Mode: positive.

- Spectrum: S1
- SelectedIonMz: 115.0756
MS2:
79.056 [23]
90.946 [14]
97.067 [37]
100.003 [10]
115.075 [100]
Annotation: Composition C6H11O2+; not identified further. This scan alone may not settle the call. RT = 105 s

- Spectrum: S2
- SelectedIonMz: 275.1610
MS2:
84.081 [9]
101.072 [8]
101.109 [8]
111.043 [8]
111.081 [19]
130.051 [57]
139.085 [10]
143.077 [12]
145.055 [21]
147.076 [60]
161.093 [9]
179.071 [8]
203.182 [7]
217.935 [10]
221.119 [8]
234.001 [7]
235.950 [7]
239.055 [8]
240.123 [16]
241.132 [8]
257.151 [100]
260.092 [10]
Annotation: Ion C12H23N2O5+, likely [M+H]+ of C12H22N2O5; structure open. Likely class: Carboxylic acids and derivatives. Confidence 0.83. RT = 95 s.
Peak formulas, by exact mass: 257.151 C12H21N2O4+ | 240.123 C12H18NO4+ | 179.071 C10H11O3+ | 161.093 C6H13N2O3+ | 147.076 C5H11N2O3+ | 130.051 C5H8NO3+ | 111.081 C7H11O+ | 101.109 C5H13N2+ | 101.072 C4H9N2O+ | 84.081 C5H10N+
Chance of each structure for C12H22N2O5 [M+H]+: N(2)-(3-hydroxy-3-methylhexanoyl)-glutamine, CCCC(C)(O)CC(=O)NC(CCC(N)=O)C(=O)O 0.15 | NC(=O)CCC(NC(=O)CCCCCCO)C(=O)O (in silico) 0.03 | 5-amino-2-(3-hydroxyheptanoylamino)-5-oxopentanoic acid, CCCCC(O)CC(=O)NC(CCC(N)=O)C(=O)O (in silico) 0.03 | not listed 0.79

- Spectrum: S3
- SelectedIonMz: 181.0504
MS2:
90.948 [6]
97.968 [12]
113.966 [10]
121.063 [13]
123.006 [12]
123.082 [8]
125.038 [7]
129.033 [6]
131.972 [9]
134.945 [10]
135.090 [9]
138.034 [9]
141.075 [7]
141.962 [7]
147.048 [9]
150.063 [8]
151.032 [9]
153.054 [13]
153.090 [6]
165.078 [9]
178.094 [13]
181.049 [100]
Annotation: Tentative composition C9H9O4+. This spectrum alone may not be enough to confirm it. RT = 105 s

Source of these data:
Acquired on: maXis
Run type: blank
Dataset: Danone fermentation study
MassIVE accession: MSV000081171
